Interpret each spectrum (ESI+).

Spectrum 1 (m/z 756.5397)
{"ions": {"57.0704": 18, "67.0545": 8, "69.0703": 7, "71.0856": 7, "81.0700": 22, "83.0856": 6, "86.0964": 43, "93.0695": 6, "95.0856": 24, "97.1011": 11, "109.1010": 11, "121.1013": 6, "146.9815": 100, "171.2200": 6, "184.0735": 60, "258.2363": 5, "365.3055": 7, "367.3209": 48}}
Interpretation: Fragments with one fitting formula: 121.1013 C9H13+, 109.1010 C8H13+, 97.1011 C7H13+, 95.0856 C7H11+, 93.0695 C7H9+, 86.0964 C5H12N+, 83.0856 C6H11+, 81.0700 C6H9+, 71.0856 C5H11+, 69.0703 C5H9+, 67.0545 C5H7+, 57.0704 C4H9+. Formula: undetermined. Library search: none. Eluted at 499 s.

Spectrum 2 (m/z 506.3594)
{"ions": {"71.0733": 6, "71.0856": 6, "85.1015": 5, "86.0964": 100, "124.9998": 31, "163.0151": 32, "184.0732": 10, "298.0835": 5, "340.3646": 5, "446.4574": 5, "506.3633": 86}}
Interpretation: Candidate ion formulas, none certain: C26H53NO6P+ (score 0.78, explains 82%). Top candidate: [M+H]+ of C26H52NO6P. If C26H53NO6P+: assigned ions: 184.0732 C5H15NO4P+, 163.0151 C5H8O4P+, 124.9998 C2H6O4P+, 86.0964 C5H12N+, 85.1015 C6H13+, 71.0856 C5H11+. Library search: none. Eluted at 435 s.

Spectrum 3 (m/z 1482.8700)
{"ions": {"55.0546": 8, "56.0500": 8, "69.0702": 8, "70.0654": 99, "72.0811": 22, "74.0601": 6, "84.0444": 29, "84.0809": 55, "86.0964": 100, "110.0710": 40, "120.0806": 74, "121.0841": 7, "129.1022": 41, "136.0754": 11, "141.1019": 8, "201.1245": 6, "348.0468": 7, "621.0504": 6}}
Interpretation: Fragments with one fitting formula: 129.1022 C6H13N2O+, 120.0806 C8H10N+, 110.0710 C5H8N3+, 86.0964 C5H12N+, 84.0809 C5H10N+, 84.0444 C4H6NO+, 74.0601 C3H8NO+, 72.0811 C4H10N+, 70.0654 C4H8N+, 69.0702 C5H9+, 56.0500 C3H6N+, 55.0546 C4H7+. Commonly read as 120.0806 (phenylalanine immonium), 110.0710 (histidine immonium), 84.0809 (lysine or pipecolate immonium), though other structures fit. Formula: undetermined. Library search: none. Eluted at 283 s.

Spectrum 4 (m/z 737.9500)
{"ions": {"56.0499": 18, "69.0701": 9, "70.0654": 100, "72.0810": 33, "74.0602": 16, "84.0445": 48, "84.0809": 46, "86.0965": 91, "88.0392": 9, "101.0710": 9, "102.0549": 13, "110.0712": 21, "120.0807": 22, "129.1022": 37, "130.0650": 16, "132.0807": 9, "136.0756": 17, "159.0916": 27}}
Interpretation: Fragments with one fitting formula: 159.0916 C10H11N2+, 136.0756 C8H10NO+, 132.0807 C9H10N+, 130.0650 C9H8N+, 129.1022 C6H13N2O+, 120.0807 C8H10N+, 110.0712 C5H8N3+, 102.0549 C4H8NO2+, 101.0710 C4H9N2O+, 88.0392 C3H6NO2+, 86.0965 C5H12N+, 84.0809 C5H10N+, 84.0445 C4H6NO+, 74.0602 C3H8NO+, 72.0810 C4H10N+, 70.0654 C4H8N+, 69.0701 C5H9+, 56.0499 C3H6N+. Commonly read as 159.0916 (tryptophan immonium), 136.0756 (tyrosine immonium), 130.0650 (indole methylene), though other structures fit. Formula: undetermined. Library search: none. Eluted at 299 s.

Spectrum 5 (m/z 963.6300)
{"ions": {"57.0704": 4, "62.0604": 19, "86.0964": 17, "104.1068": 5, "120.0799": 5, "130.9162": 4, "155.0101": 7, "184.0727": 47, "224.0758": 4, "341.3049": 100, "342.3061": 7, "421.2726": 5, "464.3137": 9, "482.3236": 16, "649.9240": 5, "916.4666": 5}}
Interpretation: Fragments with one fitting formula: 86.0964 C5H12N+, 62.0604 C2H8NO+. Formula: undetermined. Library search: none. Eluted at 409 s.

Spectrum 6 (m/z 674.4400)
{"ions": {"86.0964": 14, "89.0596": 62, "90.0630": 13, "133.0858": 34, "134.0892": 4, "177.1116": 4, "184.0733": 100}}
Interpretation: A weak lead: PS 29:1, C35H66NO10P, [M+H-H2O]+. Estimated probability 0.68. Eluted at 460 s.
Assigned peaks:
- 184.0733 = C5H15NO4P+
- 86.0964 = C5H12N+

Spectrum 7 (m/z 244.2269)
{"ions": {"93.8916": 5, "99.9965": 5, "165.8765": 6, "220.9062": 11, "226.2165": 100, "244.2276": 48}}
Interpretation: Ion C14H30NO2+, likely [M+H]+ of C14H29NO2; structure open. Estimated probability 0.78. Eluted at 265 s.
Chance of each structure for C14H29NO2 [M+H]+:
- 0.12 3-dehydrotetradecasphinganine, CCCCCCCCCCCC(=O)C(N)CO
- 0.88 not listed
Assigned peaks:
- 244.2276 = C14H30NO2+ (precursor)
- 226.2165 = C14H28NO+ (loss of H2O)

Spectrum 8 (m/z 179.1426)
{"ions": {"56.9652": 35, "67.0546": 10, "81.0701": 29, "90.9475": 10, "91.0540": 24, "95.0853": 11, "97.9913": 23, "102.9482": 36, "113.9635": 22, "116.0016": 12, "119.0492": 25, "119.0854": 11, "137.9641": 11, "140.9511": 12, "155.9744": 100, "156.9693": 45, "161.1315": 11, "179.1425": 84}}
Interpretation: Ion C12H19O+, likely [M+H]+ of C12H18O; structure open. Some main peaks are unassigned, so the spectrum may be mixed. Eluted at 313 s.

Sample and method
Source: Mus musculus
Acquired on: Q Exactive
Preparation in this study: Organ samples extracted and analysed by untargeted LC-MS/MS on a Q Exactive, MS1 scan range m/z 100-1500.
Material: heart
Sex: female
Title: ABX 3D Mouse Plates 22-28
Accession: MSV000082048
